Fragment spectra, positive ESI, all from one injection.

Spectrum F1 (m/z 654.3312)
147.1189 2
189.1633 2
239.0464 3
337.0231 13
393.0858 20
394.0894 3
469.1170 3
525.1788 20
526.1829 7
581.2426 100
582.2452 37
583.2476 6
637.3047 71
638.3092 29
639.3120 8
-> Mass differences fit NH3 to 637.3047. Best ion formula, uncertain: C33H54NO8P2+. The call may need more than this one scan. It comes off at 497 s.
Possible structures for C33H50O8P2 [M+NH4]+ (probability): CC(C)(C)c1ccc(OP2(=O)OCC3(CO2)COP(=O)(Oc2ccc(C(C)(C)C)cc2C(C)(C)C)OC3)c(C(C)(C)C)c1: 25%; not listed: 75%

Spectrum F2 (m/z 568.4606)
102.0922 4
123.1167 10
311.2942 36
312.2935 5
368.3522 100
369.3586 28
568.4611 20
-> Ion C33H62NO6+, likely [M+H]+ of C33H61NO6; structure open. It comes off at 482 s.
Possible structures for C33H61NO6 [M+H]+ (probability): CCCCCCCCCCCCCCCCCC(=O)OCCN1C(C)(C)CC(OC(=O)CCC(=O)O)CC1(C)C (in silico): 22%; not listed: 78%

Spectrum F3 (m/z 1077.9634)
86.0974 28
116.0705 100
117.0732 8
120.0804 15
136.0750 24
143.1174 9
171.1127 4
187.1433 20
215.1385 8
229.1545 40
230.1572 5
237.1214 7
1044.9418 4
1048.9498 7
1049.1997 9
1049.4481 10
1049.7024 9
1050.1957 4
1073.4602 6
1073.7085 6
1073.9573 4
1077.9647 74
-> Fragments with one fitting formula: 120.0804 C8H10N+, 116.0705 C5H10NO2+, 86.0974 C5H12N+. Commonly read as 120.0804 (phenylalanine immonium), 86.0974 (leucine or isoleucine immonium), though other structures fit. No formula scored well. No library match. It comes off at 291 s.

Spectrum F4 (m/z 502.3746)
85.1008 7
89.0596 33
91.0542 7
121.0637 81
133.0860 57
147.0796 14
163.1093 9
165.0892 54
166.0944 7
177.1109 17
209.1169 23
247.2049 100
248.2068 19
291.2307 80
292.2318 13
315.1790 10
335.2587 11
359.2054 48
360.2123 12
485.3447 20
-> Mass differences fit NH3 to 485.3447. Fragments: 247.2049 C17H27O+, 121.0637 C8H9O+. Tentatively CCCCCCCCCc1ccc(OCCOCCOCCOCCOCCOCCO)cc1 or a related isomer (C27H48O7, [M+NH4]+). Likely class: Benzene and substituted derivatives. It comes off at 429 s.
Possible structures for C27H48O7 [M+NH4]+ (probability): CCCCCCCCCc1ccc(OCCOCCOCCOCCOCCOCCO)cc1: 37%; CCCCCCC(C)(C)c1ccc(OCCOCCOCCOCCOCCOCCO)cc1: 29%; CCC(C)CCC(CC)c1ccc(OCCOCCOCCOCCOCCOCCO)cc1: 4%; not listed: 30%

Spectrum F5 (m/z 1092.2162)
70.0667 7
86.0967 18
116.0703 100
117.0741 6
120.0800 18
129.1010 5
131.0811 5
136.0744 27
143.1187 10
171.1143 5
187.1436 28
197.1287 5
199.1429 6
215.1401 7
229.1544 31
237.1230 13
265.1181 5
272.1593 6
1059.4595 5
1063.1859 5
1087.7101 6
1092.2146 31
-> Fragments with one fitting formula: 143.1187 C7H15N2O+, 116.0703 C5H10NO2+, 86.0967 C5H12N+. Commonly read as 86.0967 (leucine or isoleucine immonium), though other structures fit. No formula scored well. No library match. It comes off at 287 s.

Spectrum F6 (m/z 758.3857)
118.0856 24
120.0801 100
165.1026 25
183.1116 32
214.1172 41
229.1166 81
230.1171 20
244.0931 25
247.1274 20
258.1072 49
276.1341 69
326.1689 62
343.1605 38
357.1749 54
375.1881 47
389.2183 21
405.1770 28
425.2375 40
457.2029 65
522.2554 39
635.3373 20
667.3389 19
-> Fragments with one fitting formula: 118.0856 C5H12NO2+. No formula scored well. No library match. It comes off at 280 s.

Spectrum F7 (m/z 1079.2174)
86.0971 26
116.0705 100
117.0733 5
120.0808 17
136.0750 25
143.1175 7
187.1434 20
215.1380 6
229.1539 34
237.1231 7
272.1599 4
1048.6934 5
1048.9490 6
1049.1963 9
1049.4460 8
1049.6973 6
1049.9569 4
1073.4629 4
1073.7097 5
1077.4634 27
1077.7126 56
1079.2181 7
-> Fragments with one fitting formula: 120.0808 C8H10N+, 116.0705 C5H10NO2+, 86.0971 C5H12N+. Commonly read as 120.0808 (phenylalanine immonium), 86.0971 (leucine or isoleucine immonium), though other structures fit. No formula scored well. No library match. It comes off at 291 s.

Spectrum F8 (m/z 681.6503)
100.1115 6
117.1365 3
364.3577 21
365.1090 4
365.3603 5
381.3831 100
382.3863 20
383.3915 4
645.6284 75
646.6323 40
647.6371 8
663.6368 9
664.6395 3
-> Mass differences fit 2 H2O to 645.6284. Fragments: 663.6368 C42H83N2O3+, 645.6284 C42H81N2O2+, 381.3831 C24H49N2O+, 364.3577 C24H46NO+, 100.1115 C6H14N+. Tentatively CCCCCCC(O)CCCCCCCCCCC(=O)NCCCCCCNC(=O)CCCCCCCCCCC(O)CCCCCC or a related isomer (C42H84N2O4, [M+H]+). It comes off at 548 s.
Possible structures for C42H84N2O4 [M+H]+ (probability): CCCCCCC(O)CCCCCCCCCCC(=O)NCCCCCCNC(=O)CCCCCCCCCCC(O)CCCCCC: 51%; CCCCCCCCC(O)CCCCCCCCC(=O)NCCCCCCNC(=O)CCCCCCCCC(O)CCCCCCCC: 4%; not listed: 45%

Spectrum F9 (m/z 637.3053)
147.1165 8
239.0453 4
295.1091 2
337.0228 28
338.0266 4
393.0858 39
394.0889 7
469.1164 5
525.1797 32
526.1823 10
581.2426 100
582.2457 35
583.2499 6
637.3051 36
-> Mass differences fit C4H8 to 581.2426. Fragments with one fitting formula: 147.1165 C11H15+. No formula scored well. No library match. It comes off at 496 s.

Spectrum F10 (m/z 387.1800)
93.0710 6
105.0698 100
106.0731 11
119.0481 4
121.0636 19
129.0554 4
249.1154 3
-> Fragment formulas: 121.0636 C8H9O+, 105.0698 C8H9+. [M+H]+ of C22H26O6; best candidate, uncertain: Cc1ccc(C2OC3COC(c4ccc(C)cc4)OC3C(C(O)CO)O2)cc1. It comes off at 317 s.
Possible structures for C22H26O6 [M+H]+ (probability): Cc1ccc(C2OC3COC(c4ccc(C)cc4)OC3C(C(O)CO)O2)cc1: 51%; Cc1ccc(C2OCC(C3OC(c4ccc(C)cc4)OC3C(O)CO)O2)cc1: 5%; Cc1ccc(C2OCC(C(O)C(O)C3COC(c4ccc(C)cc4)O3)O2)cc1: 4%; not listed: 40%

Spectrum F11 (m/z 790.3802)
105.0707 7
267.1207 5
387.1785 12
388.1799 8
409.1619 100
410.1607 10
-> Ion C44H56NO12+, likely [2M+NH4]+ of C22H26O6; structure open. Another ion of the same compound would help confirm this. It comes off at 321 s.

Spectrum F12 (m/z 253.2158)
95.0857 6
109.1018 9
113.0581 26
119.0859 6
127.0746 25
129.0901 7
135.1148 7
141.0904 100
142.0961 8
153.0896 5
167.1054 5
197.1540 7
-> Peaks explained: 141.0904 C8H13O2+, 127.0746 C7H11O2+, 113.0581 C6H9O2+. Ion C16H29O2+, likely [M+H]+ of C16H28O2; structure open. It comes off at 347 s.

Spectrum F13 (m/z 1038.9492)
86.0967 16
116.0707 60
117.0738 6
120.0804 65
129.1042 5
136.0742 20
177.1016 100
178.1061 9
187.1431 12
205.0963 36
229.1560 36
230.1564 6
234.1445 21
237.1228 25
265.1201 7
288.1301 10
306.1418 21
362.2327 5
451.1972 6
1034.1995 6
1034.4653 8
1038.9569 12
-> Fragments with one fitting formula: 120.0804 C8H10N+, 116.0707 C5H10NO2+, 86.0967 C5H12N+. Commonly read as 120.0804 (phenylalanine immonium), 86.0967 (leucine or isoleucine immonium), though other structures fit. No formula scored well. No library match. It comes off at 290 s.

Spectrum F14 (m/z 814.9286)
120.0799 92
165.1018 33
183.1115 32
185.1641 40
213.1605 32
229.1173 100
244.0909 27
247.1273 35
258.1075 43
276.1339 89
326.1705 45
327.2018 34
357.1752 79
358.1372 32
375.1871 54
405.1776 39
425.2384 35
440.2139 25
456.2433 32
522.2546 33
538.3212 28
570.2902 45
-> No formula scored well. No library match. It comes off at 286 s.

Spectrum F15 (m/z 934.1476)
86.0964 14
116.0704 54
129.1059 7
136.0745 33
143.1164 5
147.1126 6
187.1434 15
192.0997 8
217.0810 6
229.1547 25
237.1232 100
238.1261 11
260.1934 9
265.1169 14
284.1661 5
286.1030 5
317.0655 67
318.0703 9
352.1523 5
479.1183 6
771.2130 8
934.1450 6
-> Fragments with one fitting formula: 116.0704 C5H10NO2+, 86.0964 C5H12N+. No formula scored well. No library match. It comes off at 296 s.

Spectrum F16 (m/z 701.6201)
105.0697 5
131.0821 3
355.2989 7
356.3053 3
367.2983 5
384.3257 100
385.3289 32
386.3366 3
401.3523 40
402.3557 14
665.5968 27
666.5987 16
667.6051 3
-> Mass differences fit 2 H2O to 665.5968. Fragments: 665.5968 C44H77N2O2+, 401.3523 C26H45N2O+, 384.3257 C26H42NO+, 355.2989 C25H39O+. Best ion formula, uncertain: C44H81N2O4+. It comes off at 545 s.
Possible structures for C44H80N2O4 [M+H]+ (probability): CCCCCCC(O)CCCCCCCCCCC(=O)NCc1cccc(CNC(=O)CCCCCCCCCCC(O)CCCCCC)c1: 28%; CCCCCCC(O)CCCCCCCCCCC(=O)NCc1ccc(CNC(=O)CCCCCCCCCCC(O)CCCCCC)cc1: 17%; CCCCCCCC(O)CCCCCCCCCC(=O)NCc1cccc(CNC(=O)CCCCCCCCCC(O)CCCCCCC)c1: 3%; not listed: 52%

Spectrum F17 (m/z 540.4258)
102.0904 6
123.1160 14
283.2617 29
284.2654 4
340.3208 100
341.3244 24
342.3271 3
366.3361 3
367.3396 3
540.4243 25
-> Assigned ions: 340.3208 C21H42NO2+, 283.2617 C18H35O2+, 123.1160 C9H15+, 102.0904 C5H12NO+. Ion C31H58NO6+, likely [M+H]+ of C31H57NO6; structure open. Likely class: Fatty Acyls. It comes off at 446 s.
Possible structures for C31H57NO6 [M+H]+ (probability): CCCCCCCCCCCCCCCC(=O)OCCN1C(C)(C)CC(OC(=O)CCC(=O)O)CC1(C)C (in silico): 23%; not listed: 77%

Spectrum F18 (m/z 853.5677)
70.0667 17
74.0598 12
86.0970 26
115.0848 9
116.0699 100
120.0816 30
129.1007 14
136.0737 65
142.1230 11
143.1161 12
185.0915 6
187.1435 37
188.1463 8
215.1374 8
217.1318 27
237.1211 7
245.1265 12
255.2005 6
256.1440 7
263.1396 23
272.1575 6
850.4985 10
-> Fragments with one fitting formula: 116.0699 C5H10NO2+, 115.0848 C5H11N2O+, 86.0970 C5H12N+, 74.0598 C3H8NO+. Commonly read as 86.0970 (leucine or isoleucine immonium), though other structures fit. No formula scored well. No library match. It comes off at 272 s.

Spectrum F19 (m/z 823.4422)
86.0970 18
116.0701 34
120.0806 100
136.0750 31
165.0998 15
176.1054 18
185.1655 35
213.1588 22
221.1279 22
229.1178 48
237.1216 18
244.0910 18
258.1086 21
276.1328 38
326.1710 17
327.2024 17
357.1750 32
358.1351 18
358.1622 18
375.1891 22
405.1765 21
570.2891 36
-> Fragments with one fitting formula: 120.0806 C8H10N+, 116.0701 C5H10NO2+, 86.0970 C5H12N+. Commonly read as 120.0806 (phenylalanine immonium), 86.0970 (leucine or isoleucine immonium), though other structures fit. No formula scored well. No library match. It comes off at 288 s.

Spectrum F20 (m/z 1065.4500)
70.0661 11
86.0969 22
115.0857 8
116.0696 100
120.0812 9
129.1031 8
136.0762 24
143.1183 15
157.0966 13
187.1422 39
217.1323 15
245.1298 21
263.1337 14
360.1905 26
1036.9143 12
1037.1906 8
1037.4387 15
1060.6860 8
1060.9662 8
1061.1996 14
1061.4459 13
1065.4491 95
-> Fragments with one fitting formula: 136.0762 C8H10NO+, 129.1031 C6H13N2O+, 120.0812 C8H10N+, 116.0696 C5H10NO2+, 115.0857 C5H11N2O+, 86.0969 C5H12N+, 70.0661 C4H8N+. Commonly read as 136.0762 (tyrosine immonium), 86.0969 (leucine or isoleucine immonium), though other structures fit. No formula scored well. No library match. It comes off at 269 s.

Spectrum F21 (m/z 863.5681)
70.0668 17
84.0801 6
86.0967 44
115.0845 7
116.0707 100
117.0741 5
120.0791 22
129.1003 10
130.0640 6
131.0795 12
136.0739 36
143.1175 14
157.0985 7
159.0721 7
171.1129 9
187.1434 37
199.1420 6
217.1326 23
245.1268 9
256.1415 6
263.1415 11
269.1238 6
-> Fragments with one fitting formula: 131.0795 C5H11N2O2+, 116.0707 C5H10NO2+, 86.0967 C5H12N+, 84.0801 C5H10N+. Commonly read as 86.0967 (leucine or isoleucine immonium), though other structures fit. No formula scored well. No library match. It comes off at 266 s.

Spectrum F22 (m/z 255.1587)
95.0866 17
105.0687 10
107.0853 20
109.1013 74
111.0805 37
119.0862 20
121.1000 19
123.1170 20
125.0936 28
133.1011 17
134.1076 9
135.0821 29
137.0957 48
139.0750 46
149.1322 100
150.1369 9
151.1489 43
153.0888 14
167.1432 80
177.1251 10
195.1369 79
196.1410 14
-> Mass differences fit C2H4O2 to 195.1369, C5H8O4 to 123.1170, C6H10O4 to 109.1013. Main product ions: 195.1369 C12H19O2+, 167.1432 C11H19O+, 149.1322 C11H17+. Ion C14H23O4+, likely [M+H]+ of C14H22O4; structure open. It comes off at 301 s.

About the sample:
Organism or sample type: Solanum tuberosum
Acquired on: maXis
Preparation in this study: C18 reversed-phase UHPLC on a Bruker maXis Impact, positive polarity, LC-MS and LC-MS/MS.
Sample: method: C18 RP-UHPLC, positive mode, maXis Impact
Project: Food potato 2018
Keywords: Food, potato
Repository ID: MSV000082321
